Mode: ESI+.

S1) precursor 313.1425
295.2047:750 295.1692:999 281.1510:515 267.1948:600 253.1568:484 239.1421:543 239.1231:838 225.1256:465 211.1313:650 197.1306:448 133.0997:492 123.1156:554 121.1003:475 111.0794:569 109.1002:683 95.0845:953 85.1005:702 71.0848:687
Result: Best ion formula, uncertain: C19H21O4+. Confidence 0.59. Observed at 9.7 min.
Assigned peaks: 71.0848 C5H11+ | 85.1005 C6H13+ | 95.0845 C7H11+ | 109.1002 C8H13+ | 111.0794 C7H11O+ | 121.1003 C9H13+ (loss of C10H8O4) | 123.1156 C9H15+ (loss of C10H6O4) | 133.0997 C10H13+ (loss of C9H8O4) | 197.1306 C15H17+ (loss of C4H4O4) | 225.1256 C16H17O+ (loss of C3H4O3) | 239.1421 C17H19O+ (loss of C2H2O3)

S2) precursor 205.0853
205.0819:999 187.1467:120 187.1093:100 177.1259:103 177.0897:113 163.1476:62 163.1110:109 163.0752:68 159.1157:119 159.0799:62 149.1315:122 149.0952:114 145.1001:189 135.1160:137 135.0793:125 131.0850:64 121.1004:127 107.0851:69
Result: Ion formula C12H13O3+; adduct and structure open. Observed at 9.8 min.

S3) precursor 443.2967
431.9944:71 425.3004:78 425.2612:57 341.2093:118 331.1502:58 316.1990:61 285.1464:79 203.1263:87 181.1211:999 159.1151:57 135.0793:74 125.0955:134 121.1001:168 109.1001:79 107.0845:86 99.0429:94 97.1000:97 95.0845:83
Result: Best ion formula, uncertain: C22H44NaO7+. This scan alone may not settle the call. Confidence 0.70. Observed at 9.8 min.
Assigned peaks: 95.0845 C7H11+ | 97.1000 C7H13+ | 99.0429 C5H7O2+ | 107.0845 C8H11+ | 109.1001 C8H13+ | 121.1001 C9H13+ | 125.0955 C8H13O+ | 135.0793 C9H11O+ | 159.1151 C12H15+ | 181.1211 C11H17O2+ | 203.1263 C10H19O4+
Structure candidates for C22H44O7 [M+Na]+, most likely first: 26% 3,6,9,12,15-Pentaoxaheptacosanoicacid, CCCCCCCCCCCCOCCOCCOCCOCCOCC(=O)O | 74% something else

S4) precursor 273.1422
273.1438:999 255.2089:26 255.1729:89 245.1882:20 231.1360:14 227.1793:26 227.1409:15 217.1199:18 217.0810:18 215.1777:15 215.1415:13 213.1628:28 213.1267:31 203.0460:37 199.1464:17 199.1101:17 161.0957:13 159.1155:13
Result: By mass alone: 159.1155 C12H15+. Observed at 9.7 min.

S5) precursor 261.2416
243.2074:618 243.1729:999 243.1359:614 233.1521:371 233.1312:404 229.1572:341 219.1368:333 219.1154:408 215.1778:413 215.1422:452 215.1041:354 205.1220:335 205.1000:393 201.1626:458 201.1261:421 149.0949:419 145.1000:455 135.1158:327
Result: Ion formula C15H33O3+; adduct and structure open. This scan alone may not settle the call. Observed at 9.9 min.

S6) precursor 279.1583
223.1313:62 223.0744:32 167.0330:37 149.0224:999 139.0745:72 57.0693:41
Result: [M+H]+ of C16H22O4; a weak lead is Dibutyl phthalate, CCCCOC(=O)c1ccccc1C(=O)OCCCC or something close to it. Likely class: Benzene and substituted derivatives. Confidence 0.50. Observed at 9.7 min.
Assigned peaks: 57.0693 C4H9+ | 139.0745 C8H11O2+ (loss of C8H12O2) | 149.0224 C8H5O3+ (loss of C8H18O) | 223.1313 C13H19O3+ (loss of C3H4O)
Structure candidates for C16H22O4 [M+H]+, most likely first: 50% Dibutyl phthalate, CCCCOC(=O)c1ccccc1C(=O)OCCCC | 7% Diisobutyl phthalate, CC(C)COC(=O)c1ccccc1C(=O)OCC(C)C | 5% MEHP, CCCCC(CC)COC(=O)c1ccccc1C(=O)O | 38% something else

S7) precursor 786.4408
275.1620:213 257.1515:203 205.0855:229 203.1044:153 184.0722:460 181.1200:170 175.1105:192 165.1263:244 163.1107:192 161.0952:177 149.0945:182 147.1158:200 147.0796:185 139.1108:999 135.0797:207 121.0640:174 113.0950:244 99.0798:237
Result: By mass alone: 165.1263 C11H17O+, 163.1107 C11H15O+, 147.1158 C11H15+, 139.1108 C9H15O+, 135.0797 C9H11O+, 121.0640 C8H9O+, 113.0950 C7H13O+, 99.0798 C6H11O+. Observed at 9.8 min.

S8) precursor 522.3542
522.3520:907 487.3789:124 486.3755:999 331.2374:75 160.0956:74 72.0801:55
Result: Best ion formula, uncertain: C27H53ClNO6+. This scan alone may not settle the call. Confidence 0.81. Observed at 9.7 min.
Assigned peaks: 72.0801 C4H10N+ | 160.0956 C7H14NO3+ | 331.2374 C19H36ClO2+ (loss of C8H17NO4) | 486.3755 C27H52NO6+ (loss of HCl) | 522.3520 precursor

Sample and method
Source given for the study: environmental samples
Mass spectrometer: LTQ Orbitrap Elite
Study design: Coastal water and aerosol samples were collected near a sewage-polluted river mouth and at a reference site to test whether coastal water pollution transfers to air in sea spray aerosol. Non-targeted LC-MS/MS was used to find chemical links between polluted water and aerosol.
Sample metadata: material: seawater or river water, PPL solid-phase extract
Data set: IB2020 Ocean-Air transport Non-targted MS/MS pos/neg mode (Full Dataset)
